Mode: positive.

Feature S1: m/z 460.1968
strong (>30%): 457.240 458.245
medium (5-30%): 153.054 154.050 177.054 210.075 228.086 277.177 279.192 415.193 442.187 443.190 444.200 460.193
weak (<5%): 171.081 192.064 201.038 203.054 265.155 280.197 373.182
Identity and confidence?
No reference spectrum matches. No confident formula. Neutral losses: H2O to 442.187. Fragments with one fitting formula: 154.050 C7H8NO3+. Retention 3.6 min.

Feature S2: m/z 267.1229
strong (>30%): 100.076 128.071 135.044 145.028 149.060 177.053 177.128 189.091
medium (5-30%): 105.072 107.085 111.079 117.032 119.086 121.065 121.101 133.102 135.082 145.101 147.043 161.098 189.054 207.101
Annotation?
Tentative composition C14H19O5+. (p = 0.57). Retention 3.4 min.
Assigned peaks: m/z 207.101 C12H15O3+ (C2H4O2 lost); m/z 189.091 C12H13O2+ (C2H6O3 lost); m/z 189.054 C11H9O3+ (C3H10O2 lost); m/z 177.128 C12H17O+ (C2H2O4 lost); m/z 149.060 C9H9O2+; m/z 147.043 C9H7O2+; m/z 145.101 C11H13+; m/z 145.028 C9H5O2+; m/z 135.044 C8H7O2+; m/z 133.102 C10H13+; m/z 121.101 C9H13+; m/z 121.065 C8H9O+; m/z 119.086 C9H11+; m/z 107.085 C8H11+

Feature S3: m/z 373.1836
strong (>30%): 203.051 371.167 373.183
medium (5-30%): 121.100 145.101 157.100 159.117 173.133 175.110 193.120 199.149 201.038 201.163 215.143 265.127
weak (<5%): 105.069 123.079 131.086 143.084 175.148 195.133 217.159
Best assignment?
C16H30NaO8+; most likely C16H30O8 as [M+Na]+. No structure assigned. (p = 0.91). Retention 2.8 min.
Assigned peaks: m/z 373.183 precursor; m/z 265.127 C11H21O7+; m/z 217.159 C15H21O+; m/z 215.143 C15H19O+; m/z 201.163 C15H21+; m/z 201.038 C8H9O6+; m/z 199.149 C15H19+; m/z 193.120 C10H18NaO2+; m/z 175.148 C13H19+; m/z 175.110 C10H16NaO+; m/z 173.133 C13H17+; m/z 159.117 C12H15+; m/z 145.101 C11H13+; m/z 143.084 C11H11+; m/z 131.086 C10H11+; m/z 123.079 C6H12NaO+; m/z 121.100 C9H13+; m/z 105.069 C8H9+

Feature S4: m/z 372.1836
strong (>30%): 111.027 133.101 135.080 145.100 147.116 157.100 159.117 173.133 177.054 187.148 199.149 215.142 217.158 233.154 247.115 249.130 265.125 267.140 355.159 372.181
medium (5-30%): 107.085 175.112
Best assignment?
C18H30NO5S+; most likely C18H29NO5S as [M+H]+. No structure assigned. (p = 0.86). Retention 3.1 min.
Assigned peaks: m/z 372.181 precursor; m/z 265.125 C15H21O2S+; m/z 249.130 C15H21OS+; m/z 247.115 C15H19OS+; m/z 233.154 C15H21O2+; m/z 217.158 C15H21O+; m/z 215.142 C15H19O+; m/z 187.148 C14H19+; m/z 177.054 C10H9O3+; m/z 175.112 C12H15O+; m/z 173.133 C13H17+; m/z 159.117 C12H15+; m/z 157.100 C12H13+; m/z 147.116 C11H15+; m/z 145.100 C11H13+; m/z 135.080 C9H11O+; m/z 133.101 C10H13+; m/z 107.085 C8H11+

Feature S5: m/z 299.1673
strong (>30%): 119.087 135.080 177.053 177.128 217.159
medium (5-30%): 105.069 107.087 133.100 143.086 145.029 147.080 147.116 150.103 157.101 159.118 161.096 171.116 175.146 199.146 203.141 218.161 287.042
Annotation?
C16H27O3S+; most likely C16H26O3S as [M+H]+. No structure assigned. (p = 0.71). Retention 3.8 min.
Assigned peaks: m/z 217.159 C15H21O+ (CH6O2S lost); m/z 177.128 C12H17O+; m/z 171.116 C13H15+; m/z 161.096 C11H13O+; m/z 157.101 C12H13+; m/z 150.103 C10H14O+•; m/z 147.116 C11H15+; m/z 147.080 C10H11O+; m/z 143.086 C11H11+; m/z 135.080 C9H11O+; m/z 105.069 C8H9+

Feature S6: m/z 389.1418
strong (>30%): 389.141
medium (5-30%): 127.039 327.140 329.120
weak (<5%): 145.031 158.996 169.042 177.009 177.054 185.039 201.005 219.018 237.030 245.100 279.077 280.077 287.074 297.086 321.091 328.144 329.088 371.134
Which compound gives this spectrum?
Tentative composition C15H26NaO10+. The call may need more than this one scan. (p = 0.69). Retention 2.7 min.
Assigned peaks: m/z 389.141 precursor; m/z 329.120 C13H22NaO8+ (C2H4O2 lost); m/z 327.140 C14H24NaO7+ (CH2O3 lost); m/z 287.074 C10H16NaO8+; m/z 245.100 C9H18NaO6+; m/z 177.054 C10H9O3+; m/z 127.039 C6H7O3+
Ranked candidates for C15H26O10 [M+Na]+: CC(C)OC1OC(COC(=O)CC(C)(O)CC(=O)O)C(O)C(O)C1O, p=0.24; CC(C)OC1OC(CO)C(OC(=O)CC(C)(O)CC(=O)O)C(O)C1O, p=0.06; something else, p=0.70

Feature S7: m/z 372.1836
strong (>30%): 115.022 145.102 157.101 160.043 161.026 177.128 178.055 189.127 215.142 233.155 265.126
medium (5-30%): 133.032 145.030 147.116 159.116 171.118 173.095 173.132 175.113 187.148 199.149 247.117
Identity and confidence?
C18H30NO5S+; most likely C18H29NO5S as [M+H]+. No structure assigned. This scan alone may not settle the call. (p = 0.83). Retention 3.0 min.
Assigned peaks: m/z 265.126 C15H21O2S+; m/z 215.142 C15H19O+; m/z 189.127 C13H17O+; m/z 187.148 C14H19+; m/z 173.132 C13H17+; m/z 173.095 C12H13O+; m/z 171.118 C13H15+; m/z 161.026 C6H9O3S+; m/z 160.043 C6H10NO2S+; m/z 159.116 C12H15+; m/z 157.101 C12H13+; m/z 145.102 C11H13+; m/z 133.032 C5H9O2S+; m/z 115.022 C5H7OS+

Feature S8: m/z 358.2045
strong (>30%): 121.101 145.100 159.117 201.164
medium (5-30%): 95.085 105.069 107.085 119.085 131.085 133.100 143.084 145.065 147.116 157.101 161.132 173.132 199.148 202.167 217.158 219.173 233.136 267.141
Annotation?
Tentative composition C18H32NO4S+. (p = 0.78). Retention 3.5 min.
Assigned peaks: m/z 267.141 C15H23O2S+ (C3H9NO2 lost); m/z 233.136 C15H21S+; m/z 217.158 C15H21O+; m/z 201.164 C15H21+; m/z 199.148 C15H19+; m/z 173.132 C13H17+; m/z 161.132 C12H17+; m/z 159.117 C12H15+; m/z 157.101 C12H13+; m/z 147.116 C11H15+; m/z 145.100 C11H13+; m/z 145.065 C10H9O+; m/z 133.100 C10H13+; m/z 131.085 C10H11+; m/z 121.101 C9H13+; m/z 119.085 C9H11+; m/z 107.085 C8H11+; m/z 105.069 C8H9+; m/z 95.085 C7H11+

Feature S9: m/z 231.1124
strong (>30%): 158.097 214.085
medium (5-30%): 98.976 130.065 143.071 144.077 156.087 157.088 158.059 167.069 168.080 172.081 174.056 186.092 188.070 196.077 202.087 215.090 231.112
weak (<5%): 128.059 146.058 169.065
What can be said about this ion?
Ion formula C13H15N2O2+; adduct and structure open. Retention 2.6 min.

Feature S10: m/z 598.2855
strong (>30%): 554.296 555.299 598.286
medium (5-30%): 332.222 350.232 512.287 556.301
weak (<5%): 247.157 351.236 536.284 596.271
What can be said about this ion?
Tentative composition C29H44NO12+. (p = 0.59). Retention 3.1 min.
Assigned peaks: m/z 598.286 precursor; m/z 554.296 C28H44NO10+ (CO2 lost); m/z 536.284 C28H42NO9+ (CH2O3 lost); m/z 350.232 C20H32NO4+; m/z 332.222 C20H30NO3+

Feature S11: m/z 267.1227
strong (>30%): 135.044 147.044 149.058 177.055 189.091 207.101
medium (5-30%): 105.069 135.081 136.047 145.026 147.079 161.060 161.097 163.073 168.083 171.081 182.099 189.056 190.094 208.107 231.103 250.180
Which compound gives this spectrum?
Tentative composition C14H19O5+. The call may need more than this one scan. (p = 0.57). Retention 3.8 min.
Assigned peaks: m/z 207.101 C12H15O3+ (C2H4O2 lost); m/z 189.091 C12H13O2+ (C2H6O3 lost); m/z 177.055 C10H9O3+ (C4H10O2 lost); m/z 161.097 C11H13O+; m/z 161.060 C10H9O2+; m/z 147.079 C10H11O+; m/z 147.044 C9H7O2+; m/z 135.081 C9H11O+; m/z 135.044 C8H7O2+; m/z 105.069 C8H9+

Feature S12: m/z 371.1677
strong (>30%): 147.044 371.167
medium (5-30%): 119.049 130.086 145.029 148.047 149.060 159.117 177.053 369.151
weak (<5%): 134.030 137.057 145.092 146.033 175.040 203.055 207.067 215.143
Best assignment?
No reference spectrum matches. No confident formula. Fragments with one fitting formula: 159.117 C12H15+, 130.086 C6H12NO2+. Retention 2.6 min.

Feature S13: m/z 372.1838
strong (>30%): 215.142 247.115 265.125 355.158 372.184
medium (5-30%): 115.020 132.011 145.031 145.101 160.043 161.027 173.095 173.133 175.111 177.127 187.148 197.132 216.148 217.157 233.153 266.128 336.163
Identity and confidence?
C18H30NO5S+; most likely C18H29NO5S as [M+H]+. No structure assigned. (p = 0.89). Retention 3.1 min.
Assigned peaks: m/z 372.184 precursor; m/z 355.158 C18H27O5S+ (NH3 lost); m/z 336.163 C18H26NO3S+ (2 H2O lost); m/z 265.125 C15H21O2S+; m/z 247.115 C15H19OS+; m/z 233.153 C15H21O2+; m/z 217.157 C15H21O+; m/z 215.142 C15H19O+; m/z 197.132 C15H17+; m/z 187.148 C14H19+; m/z 177.127 C12H17O+; m/z 175.111 C12H15O+; m/z 173.133 C13H17+; m/z 161.027 C6H9O3S+; m/z 160.043 C6H10NO2S+; m/z 145.101 C11H13+; m/z 145.031 C6H9O2S+; m/z 132.011 C4H6NO2S+; m/z 115.020 C5H7OS+

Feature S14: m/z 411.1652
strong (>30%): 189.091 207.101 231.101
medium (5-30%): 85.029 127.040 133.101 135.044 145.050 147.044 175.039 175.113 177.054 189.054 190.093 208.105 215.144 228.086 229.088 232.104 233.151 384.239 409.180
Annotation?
C20H27O9+; most likely C20H26O9 as [M+H]+. No structure assigned. (p = 0.80). Retention 3.3 min.
Assigned peaks: m/z 231.101 C14H15O3+; m/z 207.101 C12H15O3+; m/z 189.091 C12H13O2+; m/z 189.054 C11H9O3+; m/z 177.054 C10H9O3+; m/z 175.039 C10H7O3+; m/z 147.044 C9H7O2+; m/z 135.044 C8H7O2+; m/z 133.101 C10H13+; m/z 127.040 C6H7O3+; m/z 85.029 C4H5O2+
Ranked candidates for C20H26O9 [M+H]+: CC(COC1OC(CO)C(O)C(O)C1O)C1Cc2c(ccc3c2OC(=O)CC3)O1, p=0.17; CC(C)(OC1OC(CO)C(O)C(O)C1O)C1Cc2c(ccc3c2OC(=O)CC3)O1 (in silico), p=0.09; something else, p=0.74

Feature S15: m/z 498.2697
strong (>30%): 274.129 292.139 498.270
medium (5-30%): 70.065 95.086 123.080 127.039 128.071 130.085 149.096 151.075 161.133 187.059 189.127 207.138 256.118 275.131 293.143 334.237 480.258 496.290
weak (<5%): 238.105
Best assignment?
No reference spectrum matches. No confident formula. Neutral losses: H2O to 480.258. Fragments with one fitting formula: 149.096 C10H13O+, 128.071 C6H10NO2+, 127.039 C6H7O3+, 95.086 C7H11+, 70.065 C4H8N+. Retention 3.4 min.

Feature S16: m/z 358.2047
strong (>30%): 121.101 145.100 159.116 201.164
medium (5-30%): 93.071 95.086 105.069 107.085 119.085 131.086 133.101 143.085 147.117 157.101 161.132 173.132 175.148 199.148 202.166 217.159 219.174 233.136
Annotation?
Tentative composition C18H32NO4S+. (p = 0.78). Retention 3.5 min.
Assigned peaks: m/z 233.136 C15H21S+; m/z 219.174 C15H23O+; m/z 217.159 C15H21O+; m/z 201.164 C15H21+; m/z 199.148 C15H19+; m/z 175.148 C13H19+; m/z 173.132 C13H17+; m/z 161.132 C12H17+; m/z 159.116 C12H15+; m/z 157.101 C12H13+; m/z 147.117 C11H15+; m/z 145.100 C11H13+; m/z 143.085 C11H11+; m/z 133.101 C10H13+; m/z 131.086 C10H11+; m/z 121.101 C9H13+; m/z 119.085 C9H11+; m/z 107.085 C8H11+; m/z 105.069 C8H9+; m/z 95.086 C7H11+; m/z 93.071 C7H9+

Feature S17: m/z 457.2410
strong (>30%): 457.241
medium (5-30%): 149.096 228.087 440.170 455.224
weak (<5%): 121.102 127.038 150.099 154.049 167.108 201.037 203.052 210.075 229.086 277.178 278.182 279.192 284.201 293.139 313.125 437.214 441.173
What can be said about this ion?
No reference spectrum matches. No confident formula. Neutral losses: C6H12O6 to 277.178. Fragments with one fitting formula: 149.096 C10H13O+. Retention 3.9 min.

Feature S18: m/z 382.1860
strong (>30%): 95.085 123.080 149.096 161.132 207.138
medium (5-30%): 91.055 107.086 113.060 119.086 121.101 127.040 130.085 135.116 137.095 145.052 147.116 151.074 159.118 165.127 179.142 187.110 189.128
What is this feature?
Tentative composition C19H28NO7+. (p = 0.74). Retention 3.2 min.
Assigned peaks: m/z 207.138 C13H19O2+; m/z 189.128 C13H17O+; m/z 179.142 C12H19O+; m/z 165.127 C11H17O+; m/z 161.132 C12H17+; m/z 149.096 C10H13O+; m/z 147.116 C11H15+; m/z 135.116 C10H15+; m/z 127.040 C6H7O3+; m/z 123.080 C8H11O+; m/z 121.101 C9H13+; m/z 119.086 C9H11+; m/z 113.060 C6H9O2+; m/z 107.086 C8H11+; m/z 95.085 C7H11+; m/z 91.055 C7H7+

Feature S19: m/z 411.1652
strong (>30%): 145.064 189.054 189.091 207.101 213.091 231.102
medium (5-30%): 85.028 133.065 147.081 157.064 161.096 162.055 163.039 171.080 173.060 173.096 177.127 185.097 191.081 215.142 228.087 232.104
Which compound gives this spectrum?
C20H27O9+; most likely C20H26O9 as [M+H]+. No structure assigned. (p = 0.73). Retention 3.4 min.
Assigned peaks: m/z 215.142 C15H19O+; m/z 213.091 C14H13O2+; m/z 207.101 C12H15O3+; m/z 189.091 C12H13O2+; m/z 189.054 C11H9O3+; m/z 177.127 C12H17O+; m/z 173.096 C12H13O+; m/z 173.060 C11H9O2+; m/z 171.080 C12H11O+; m/z 163.039 C9H7O3+; m/z 161.096 C11H13O+; m/z 157.064 C11H9O+; m/z 147.081 C10H11O+; m/z 145.064 C10H9O+; m/z 133.065 C9H9O+; m/z 85.028 C4H5O2+

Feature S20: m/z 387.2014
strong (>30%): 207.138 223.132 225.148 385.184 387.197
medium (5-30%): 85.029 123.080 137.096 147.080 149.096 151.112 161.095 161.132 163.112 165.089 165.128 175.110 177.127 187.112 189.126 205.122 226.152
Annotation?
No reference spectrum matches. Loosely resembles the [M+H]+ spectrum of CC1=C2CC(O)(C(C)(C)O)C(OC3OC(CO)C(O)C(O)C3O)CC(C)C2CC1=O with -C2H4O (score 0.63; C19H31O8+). No confident formula. Neutral losses: C6H10O5 to 225.148, C6H12O6 to 207.138. Fragments with one fitting formula: 163.112 C11H15O+, 161.132 C12H17+, 149.096 C10H13O+, 137.096 C9H13O+, 123.080 C8H11O+. Retention 3.4 min.

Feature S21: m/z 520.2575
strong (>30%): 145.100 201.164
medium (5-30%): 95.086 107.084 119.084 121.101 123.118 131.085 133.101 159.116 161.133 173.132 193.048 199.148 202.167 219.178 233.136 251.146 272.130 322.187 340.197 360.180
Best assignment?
Tentative composition C24H42NO9S+. (p = 0.60). Retention 3.0 min.
Assigned peaks: m/z 340.197 C14H30NO8+; m/z 322.187 C14H28NO7+; m/z 251.146 C15H23OS+; m/z 233.136 C15H21S+; m/z 219.178 C12H27OS+; m/z 201.164 C15H21+; m/z 199.148 C15H19+; m/z 193.048 C10H9O4+; m/z 173.132 C13H17+; m/z 161.133 C12H17+; m/z 159.116 C12H15+; m/z 145.100 C11H13+; m/z 133.101 C10H13+; m/z 131.085 C10H11+; m/z 121.101 C9H13+; m/z 119.084 C9H11+; m/z 95.086 C7H11+

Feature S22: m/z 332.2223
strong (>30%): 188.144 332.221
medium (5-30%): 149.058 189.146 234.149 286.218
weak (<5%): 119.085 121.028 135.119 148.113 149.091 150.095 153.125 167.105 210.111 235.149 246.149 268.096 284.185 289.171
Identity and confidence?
Ion formula C20H30NO3+; adduct and structure open. This scan alone may not settle the call. (p = 0.97). Retention 3.2 min.
Assigned peaks: m/z 332.221 precursor; m/z 246.149 C15H20NO2+ (C5H10O lost); m/z 234.149 C14H20NO2+ (C6H10O lost); m/z 188.144 C13H18N+; m/z 148.113 C10H14N+; m/z 121.028 C7H5O2+; m/z 119.085 C9H11+

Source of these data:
Source given for the study: food metagenome
Acquired on: maXis
Sample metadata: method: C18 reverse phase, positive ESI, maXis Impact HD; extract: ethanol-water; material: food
Data set: GFOP - Food - Plate1-26;28
